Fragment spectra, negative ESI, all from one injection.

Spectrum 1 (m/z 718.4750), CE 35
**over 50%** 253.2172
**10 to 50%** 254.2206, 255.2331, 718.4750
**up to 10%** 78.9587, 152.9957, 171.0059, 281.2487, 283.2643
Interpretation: Ion formula probably C38H70O10P-. RT = 680 s

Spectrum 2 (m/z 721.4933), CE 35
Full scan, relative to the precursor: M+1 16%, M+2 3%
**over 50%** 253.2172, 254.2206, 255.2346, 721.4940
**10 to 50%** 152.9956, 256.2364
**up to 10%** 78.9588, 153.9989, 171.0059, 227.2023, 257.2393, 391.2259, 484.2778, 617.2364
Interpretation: Composition C38H72O10P-; not identified further. The selected precursor is its M+2 isotope peak. RT = 679 s

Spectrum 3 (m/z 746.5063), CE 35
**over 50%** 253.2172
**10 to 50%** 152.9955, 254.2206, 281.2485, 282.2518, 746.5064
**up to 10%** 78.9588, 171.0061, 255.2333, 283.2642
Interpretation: Ion formula probably C40H74O10P-. RT = 684 s

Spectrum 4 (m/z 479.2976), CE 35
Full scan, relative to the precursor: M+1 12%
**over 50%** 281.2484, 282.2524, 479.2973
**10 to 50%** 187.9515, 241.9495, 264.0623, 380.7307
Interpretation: Composition C23H45NO7P-; not identified further. The selected precursor is its M+1 isotope peak. RT = 681 s

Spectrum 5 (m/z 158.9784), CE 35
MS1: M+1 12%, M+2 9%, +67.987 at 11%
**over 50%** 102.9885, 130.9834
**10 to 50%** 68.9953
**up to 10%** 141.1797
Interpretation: Reads as magnesium adduct ion (MgC3H3O6-). A better scan would help confirm this. (p = 0.84). RT = 679 s

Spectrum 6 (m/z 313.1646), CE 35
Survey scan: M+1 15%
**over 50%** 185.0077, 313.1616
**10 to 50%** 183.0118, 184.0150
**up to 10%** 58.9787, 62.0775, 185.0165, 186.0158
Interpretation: Ion formula probably C17H27O3S-. The selected precursor is its M+2 isotope peak. RT = 685 s

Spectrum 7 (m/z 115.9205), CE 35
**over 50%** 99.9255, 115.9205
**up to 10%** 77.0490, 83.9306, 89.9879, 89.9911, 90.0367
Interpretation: Likely inorganic or metal-containing ion. A better scan would help confirm this. (p = 0.78). RT = 681 s

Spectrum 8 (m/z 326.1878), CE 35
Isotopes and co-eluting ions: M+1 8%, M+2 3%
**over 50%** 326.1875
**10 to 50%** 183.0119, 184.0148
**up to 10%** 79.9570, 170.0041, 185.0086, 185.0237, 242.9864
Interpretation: [M-H]- of C18H30O3S; a weak lead is 4-dodecan-6-ylbenzenesulfonic acid, CCCCCCC(CCCCC)c1ccc(S(=O)(=O)O)cc1 or something close to it. The selected precursor is its M+1 isotope peak. (p = 0.51). RT = 684 s

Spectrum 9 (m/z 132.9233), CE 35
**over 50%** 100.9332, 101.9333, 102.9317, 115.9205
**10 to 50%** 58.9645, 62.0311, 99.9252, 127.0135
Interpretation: Likely inorganic or metal-containing ion. (p = 0.80). RT = 683 s

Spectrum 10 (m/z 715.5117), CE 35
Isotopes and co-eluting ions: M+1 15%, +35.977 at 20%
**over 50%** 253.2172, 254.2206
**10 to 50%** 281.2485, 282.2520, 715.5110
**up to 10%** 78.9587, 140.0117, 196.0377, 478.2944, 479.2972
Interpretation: Lipid PE 34:2 (C39H74NO8P, [M-H]-); chains and positions are not fixed. The selected precursor is its M+1 isotope peak. (p = 0.91). RT = 684 s

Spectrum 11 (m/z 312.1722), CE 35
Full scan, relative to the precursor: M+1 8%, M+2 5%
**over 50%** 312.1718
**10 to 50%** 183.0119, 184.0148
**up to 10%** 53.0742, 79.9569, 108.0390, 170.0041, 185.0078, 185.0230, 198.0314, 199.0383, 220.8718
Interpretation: Likely formula C17H28O3S ([M-H]-, ion C17H27O3S-). The selected precursor is its M+1 isotope peak. (p = 0.93). RT = 682 s

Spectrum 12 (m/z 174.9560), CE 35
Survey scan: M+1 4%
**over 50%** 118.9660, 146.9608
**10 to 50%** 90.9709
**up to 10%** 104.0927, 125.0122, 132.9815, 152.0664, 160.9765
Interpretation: Reads as calcium adduct ion (CaC3H3O6-). (p = 0.89). RT = 681 s

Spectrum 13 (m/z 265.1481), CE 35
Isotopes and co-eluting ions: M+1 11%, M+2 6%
**over 50%** 96.9598 [HO4S- loss of C12H24], 265.1478 [precursor]
**up to 10%** 68.9954, 76.0716, 112.9851, 117.9312, 184.0125, 232.0276
Interpretation: Likely Dodecyl sulfate, CCCCCCCCCCCCOS(=O)(=O)O or a close isomer (C12H26O4S, [M-H]-). A better scan would help confirm this. (p = 0.74). RT = 683 s.
Structure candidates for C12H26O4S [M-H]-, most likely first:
  Dodecyl sulfate, CCCCCCCCCCCCOS(=O)(=O)O 0.74
  other 0.26

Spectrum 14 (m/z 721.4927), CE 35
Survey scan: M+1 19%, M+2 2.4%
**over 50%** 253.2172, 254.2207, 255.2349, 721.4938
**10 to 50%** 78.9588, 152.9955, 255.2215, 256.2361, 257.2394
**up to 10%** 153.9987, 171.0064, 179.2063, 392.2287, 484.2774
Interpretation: Composition C38H72O10P-; not identified further. The selected precursor is its M+2 isotope peak. RT = 685 s

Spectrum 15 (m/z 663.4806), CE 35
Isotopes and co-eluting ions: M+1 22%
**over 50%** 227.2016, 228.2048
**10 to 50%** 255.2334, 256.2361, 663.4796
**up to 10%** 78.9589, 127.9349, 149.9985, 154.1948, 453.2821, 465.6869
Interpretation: Lipid PE 30:0 (C35H70NO8P, [M-H]-); chains and positions are not fixed. The selected precursor is its M+1 isotope peak. (p = 0.92). RT = 683 s

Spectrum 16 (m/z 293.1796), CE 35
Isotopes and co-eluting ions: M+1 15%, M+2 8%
**over 50%** 96.9598 [HO4S- loss of C14H28], 293.1792 [precursor]
**10 to 50%** 221.1540 [C14H21O2- loss of H8O2S]
**up to 10%** 94.9945, 104.8781, 136.9573, 176.9980, 220.1470, 236.1057
Interpretation: [M-H]- of C14H30O4S; a weak lead is Myristyl sulfate, CCCCCCCCCCCCCCOS(=O)(=O)O or something close to it. (p = 0.50). RT = 683 s.
Structure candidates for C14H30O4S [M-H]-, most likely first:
  Myristyl sulfate, CCCCCCCCCCCCCCOS(=O)(=O)O 0.50
  sodium-tetradecyl-sulfate, CCCCC(CC)CCC(CC(C)C)OS(=O)(=O)O 0.11
  other 0.39

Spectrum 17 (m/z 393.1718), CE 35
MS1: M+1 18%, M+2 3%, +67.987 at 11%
**over 50%** 325.1841 [C18H29O3S- loss of CHNaO2]
**10 to 50%** 183.0117 [C8H7O3S-]
**up to 10%** 63.9377, 83.0247, 134.1407, 149.9899, 150.0028, 150.0157, 153.8126, 262.0269, 326.1872, 337.1690, 343.8249, 388.0727
Interpretation: [M-H+HCOONa]- of C18H30O3S; a weak lead is 4-dodecan-6-ylbenzenesulfonic acid, CCCCCCC(CCCCC)c1ccc(S(=O)(=O)O)cc1 or something close to it. Class: Benzene and substituted derivatives. Another ion of the same compound would help confirm this. (p = 0.51). RT = 680 s

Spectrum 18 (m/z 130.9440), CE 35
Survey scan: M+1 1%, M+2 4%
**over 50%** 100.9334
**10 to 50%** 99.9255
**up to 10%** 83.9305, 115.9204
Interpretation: Likely inorganic or metal-containing ion. (p = 0.80). RT = 682 s

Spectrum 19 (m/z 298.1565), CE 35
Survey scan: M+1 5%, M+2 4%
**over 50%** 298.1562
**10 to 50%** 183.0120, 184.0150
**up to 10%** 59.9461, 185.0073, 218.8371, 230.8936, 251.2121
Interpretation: Likely formula C16H26O3S ([M-H]-, ion C16H25O3S-). The selected precursor is its M+1 isotope peak. (p = 0.93). RT = 683 s

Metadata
Source: Vibrio cholerae
Instrument: Thermo Fusion Orbitrap
This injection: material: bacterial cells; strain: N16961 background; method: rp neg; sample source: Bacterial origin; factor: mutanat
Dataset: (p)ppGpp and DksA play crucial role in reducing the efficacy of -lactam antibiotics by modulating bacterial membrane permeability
